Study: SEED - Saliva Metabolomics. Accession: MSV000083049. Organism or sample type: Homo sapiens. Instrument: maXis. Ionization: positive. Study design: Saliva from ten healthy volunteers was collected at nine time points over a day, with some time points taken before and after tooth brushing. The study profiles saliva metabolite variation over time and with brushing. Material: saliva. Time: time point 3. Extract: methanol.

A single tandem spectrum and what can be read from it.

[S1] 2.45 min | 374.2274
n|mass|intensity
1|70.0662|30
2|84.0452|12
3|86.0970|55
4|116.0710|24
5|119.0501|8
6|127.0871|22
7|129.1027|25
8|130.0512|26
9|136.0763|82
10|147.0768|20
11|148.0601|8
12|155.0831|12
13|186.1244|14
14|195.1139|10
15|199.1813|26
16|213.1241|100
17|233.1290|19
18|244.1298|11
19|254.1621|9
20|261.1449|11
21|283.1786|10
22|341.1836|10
Low-mass fragments fit 147.0768 C5H11N2O3+, 136.0763 C8H10NO+, 130.0512 C5H8NO3+, 127.0871 C6H11N2O+, 116.0710 C5H10NO2+, 86.0970 C5H12N+, 84.0452 C4H6NO+, 70.0662 C4H8N+. Often a marker: 136.0763 (tyrosine immonium), 86.0970 (leucine or isoleucine immonium), 70.0662 (proline immonium); isomers are possible.
